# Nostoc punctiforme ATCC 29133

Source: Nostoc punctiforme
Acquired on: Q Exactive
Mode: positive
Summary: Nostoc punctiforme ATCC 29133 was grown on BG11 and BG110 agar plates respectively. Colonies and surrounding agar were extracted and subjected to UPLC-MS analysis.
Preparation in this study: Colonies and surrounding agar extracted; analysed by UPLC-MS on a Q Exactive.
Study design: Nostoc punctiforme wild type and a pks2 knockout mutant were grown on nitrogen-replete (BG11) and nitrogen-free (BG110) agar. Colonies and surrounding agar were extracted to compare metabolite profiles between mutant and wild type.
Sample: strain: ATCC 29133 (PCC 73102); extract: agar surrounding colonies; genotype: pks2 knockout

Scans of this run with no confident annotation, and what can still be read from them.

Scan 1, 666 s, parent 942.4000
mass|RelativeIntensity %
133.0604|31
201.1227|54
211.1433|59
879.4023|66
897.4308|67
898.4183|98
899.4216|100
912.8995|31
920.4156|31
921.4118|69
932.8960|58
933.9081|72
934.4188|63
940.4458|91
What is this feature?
No formula scored well. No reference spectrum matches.

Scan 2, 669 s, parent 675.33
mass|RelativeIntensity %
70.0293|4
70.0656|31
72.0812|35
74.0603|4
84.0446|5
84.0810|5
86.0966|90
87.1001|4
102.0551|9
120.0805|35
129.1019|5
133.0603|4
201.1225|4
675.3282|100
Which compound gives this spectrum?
Fragments with one fitting formula: 120.0805 C8H10N+, 102.0551 C4H8NO2+, 86.0966 C5H12N+, 84.0810 C5H10N+, 84.0446 C4H6NO+, 72.0812 C4H10N+, 70.0656 C4H8N+. Commonly read as 120.0805 (phenylalanine immonium), 86.0966 (leucine or isoleucine immonium), 70.0656 (proline immonium), though other structures fit. No formula scored well. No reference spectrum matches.

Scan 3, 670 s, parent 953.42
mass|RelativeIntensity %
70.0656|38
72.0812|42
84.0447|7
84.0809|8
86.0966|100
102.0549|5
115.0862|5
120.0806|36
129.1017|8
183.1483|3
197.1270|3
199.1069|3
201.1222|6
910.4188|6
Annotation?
Fragments with one fitting formula: 120.0806 C8H10N+, 102.0549 C4H8NO2+, 86.0966 C5H12N+, 84.0809 C5H10N+, 84.0447 C4H6NO+, 72.0812 C4H10N+, 70.0656 C4H8N+. Commonly read as 120.0806 (phenylalanine immonium), 86.0966 (leucine or isoleucine immonium), 70.0656 (proline immonium), though other structures fit. No formula scored well. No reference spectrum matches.

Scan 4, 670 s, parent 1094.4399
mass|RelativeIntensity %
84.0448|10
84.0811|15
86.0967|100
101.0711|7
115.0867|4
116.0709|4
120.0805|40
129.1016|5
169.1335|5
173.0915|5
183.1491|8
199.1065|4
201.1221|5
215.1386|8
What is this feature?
Fragments with one fitting formula: 120.0805 C8H10N+, 101.0711 C4H9N2O+, 86.0967 C5H12N+, 84.0811 C5H10N+, 84.0448 C4H6NO+. Commonly read as 120.0805 (phenylalanine immonium), 86.0967 (leucine or isoleucine immonium), though other structures fit. No formula scored well. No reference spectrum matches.

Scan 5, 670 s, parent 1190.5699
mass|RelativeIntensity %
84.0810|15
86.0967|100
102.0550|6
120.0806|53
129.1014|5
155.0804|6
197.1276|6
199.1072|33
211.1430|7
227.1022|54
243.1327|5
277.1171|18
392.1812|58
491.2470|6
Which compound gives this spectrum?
Fragments with one fitting formula: 120.0806 C8H10N+, 102.0550 C4H8NO2+, 86.0967 C5H12N+, 84.0810 C5H10N+. Commonly read as 120.0806 (phenylalanine immonium), 86.0967 (leucine or isoleucine immonium), though other structures fit. No formula scored well. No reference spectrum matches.

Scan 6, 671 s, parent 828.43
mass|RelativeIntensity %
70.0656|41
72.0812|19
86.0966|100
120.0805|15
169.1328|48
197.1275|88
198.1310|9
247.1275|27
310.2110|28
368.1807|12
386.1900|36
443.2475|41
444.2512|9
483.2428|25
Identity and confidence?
Fragments with one fitting formula: 120.0805 C8H10N+, 86.0966 C5H12N+, 72.0812 C4H10N+, 70.0656 C4H8N+. Commonly read as 120.0805 (phenylalanine immonium), 86.0966 (leucine or isoleucine immonium), 70.0656 (proline immonium), though other structures fit. No formula scored well. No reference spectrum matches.

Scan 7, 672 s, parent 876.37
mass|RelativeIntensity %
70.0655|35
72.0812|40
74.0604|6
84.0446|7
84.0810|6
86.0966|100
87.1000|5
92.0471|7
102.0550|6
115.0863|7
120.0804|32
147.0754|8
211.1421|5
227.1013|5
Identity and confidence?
Fragments with one fitting formula: 120.0804 C8H10N+, 115.0863 C5H11N2O+, 102.0550 C4H8NO2+, 86.0966 C5H12N+, 84.0810 C5H10N+, 84.0446 C4H6NO+, 74.0604 C3H8NO+, 72.0812 C4H10N+, 70.0655 C4H8N+. Commonly read as 120.0804 (phenylalanine immonium), 86.0966 (leucine or isoleucine immonium), 70.0655 (proline immonium), though other structures fit. No formula scored well. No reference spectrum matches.

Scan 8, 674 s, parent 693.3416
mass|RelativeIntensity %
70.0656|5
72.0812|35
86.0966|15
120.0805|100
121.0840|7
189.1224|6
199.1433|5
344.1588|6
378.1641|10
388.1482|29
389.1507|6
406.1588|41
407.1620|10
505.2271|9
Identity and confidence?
Fragments with one fitting formula: 120.0805 C8H10N+, 86.0966 C5H12N+, 72.0812 C4H10N+. Commonly read as 120.0805 (phenylalanine immonium), 86.0966 (leucine or isoleucine immonium), though other structures fit. No formula scored well. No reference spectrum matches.

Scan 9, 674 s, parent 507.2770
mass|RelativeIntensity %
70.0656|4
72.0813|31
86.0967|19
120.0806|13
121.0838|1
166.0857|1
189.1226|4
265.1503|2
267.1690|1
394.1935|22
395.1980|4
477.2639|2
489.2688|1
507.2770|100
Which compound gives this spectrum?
Fragments with one fitting formula: 120.0806 C8H10N+, 86.0967 C5H12N+, 72.0813 C4H10N+, 70.0656 C4H8N+. Commonly read as 120.0806 (phenylalanine immonium), though other structures fit. No formula scored well. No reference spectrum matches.

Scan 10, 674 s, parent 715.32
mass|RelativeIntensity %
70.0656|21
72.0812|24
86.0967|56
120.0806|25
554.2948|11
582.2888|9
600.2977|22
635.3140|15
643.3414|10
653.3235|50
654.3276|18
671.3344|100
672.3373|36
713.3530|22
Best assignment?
Fragments with one fitting formula: 120.0806 C8H10N+, 86.0967 C5H12N+, 72.0812 C4H10N+, 70.0656 C4H8N+. Commonly read as 120.0806 (phenylalanine immonium), 86.0967 (leucine or isoleucine immonium), 70.0656 (proline immonium), though other structures fit. No formula scored well. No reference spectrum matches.

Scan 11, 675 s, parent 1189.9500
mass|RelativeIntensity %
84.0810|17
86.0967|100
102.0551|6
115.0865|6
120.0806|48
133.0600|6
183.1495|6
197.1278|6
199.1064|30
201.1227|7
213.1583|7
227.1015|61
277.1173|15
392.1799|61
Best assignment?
Fragments with one fitting formula: 120.0806 C8H10N+, 115.0865 C5H11N2O+, 102.0551 C4H8NO2+, 86.0967 C5H12N+, 84.0810 C5H10N+. Commonly read as 120.0806 (phenylalanine immonium), 86.0967 (leucine or isoleucine immonium), 84.0810 (lysine or pipecolate immonium), though other structures fit. No formula scored well. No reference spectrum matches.

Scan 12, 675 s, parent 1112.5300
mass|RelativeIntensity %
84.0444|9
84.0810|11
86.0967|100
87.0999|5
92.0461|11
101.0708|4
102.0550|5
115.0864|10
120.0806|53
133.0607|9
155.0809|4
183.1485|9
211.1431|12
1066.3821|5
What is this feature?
Fragments with one fitting formula: 120.0806 C8H10N+, 115.0864 C5H11N2O+, 86.0967 C5H12N+, 84.0810 C5H10N+, 84.0444 C4H6NO+. Commonly read as 120.0806 (phenylalanine immonium), 86.0967 (leucine or isoleucine immonium), though other structures fit. No formula scored well. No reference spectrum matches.

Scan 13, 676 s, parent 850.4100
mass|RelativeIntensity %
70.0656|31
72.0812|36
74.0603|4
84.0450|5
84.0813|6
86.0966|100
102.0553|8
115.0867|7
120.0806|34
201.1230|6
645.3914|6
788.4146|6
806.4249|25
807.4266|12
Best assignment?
Fragments with one fitting formula: 120.0806 C8H10N+, 115.0867 C5H11N2O+, 102.0553 C4H8NO2+, 86.0966 C5H12N+, 84.0813 C5H10N+, 84.0450 C4H6NO+, 72.0812 C4H10N+, 70.0656 C4H8N+. Commonly read as 120.0806 (phenylalanine immonium), 86.0966 (leucine or isoleucine immonium), 70.0656 (proline immonium), though other structures fit. No formula scored well. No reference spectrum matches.

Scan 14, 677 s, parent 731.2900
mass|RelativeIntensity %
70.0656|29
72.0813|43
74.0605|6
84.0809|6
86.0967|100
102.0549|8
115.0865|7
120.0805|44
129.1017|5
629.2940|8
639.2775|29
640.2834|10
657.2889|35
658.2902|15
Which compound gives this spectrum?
Fragments with one fitting formula: 120.0805 C8H10N+, 115.0865 C5H11N2O+, 102.0549 C4H8NO2+, 86.0967 C5H12N+, 84.0809 C5H10N+, 74.0605 C3H8NO+, 72.0813 C4H10N+, 70.0656 C4H8N+. Commonly read as 120.0805 (phenylalanine immonium), 86.0967 (leucine or isoleucine immonium), 70.0656 (proline immonium), though other structures fit. No formula scored well. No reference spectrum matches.

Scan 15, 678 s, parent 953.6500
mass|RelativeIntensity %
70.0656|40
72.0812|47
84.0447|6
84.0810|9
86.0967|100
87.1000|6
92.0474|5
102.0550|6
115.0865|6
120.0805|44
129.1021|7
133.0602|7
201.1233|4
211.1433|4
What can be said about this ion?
Fragments with one fitting formula: 120.0805 C8H10N+, 115.0865 C5H11N2O+, 102.0550 C4H8NO2+, 86.0967 C5H12N+, 84.0810 C5H10N+, 84.0447 C4H6NO+, 72.0812 C4H10N+, 70.0656 C4H8N+. Commonly read as 120.0805 (phenylalanine immonium), 86.0967 (leucine or isoleucine immonium), 70.0656 (proline immonium), though other structures fit. No formula scored well. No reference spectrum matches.
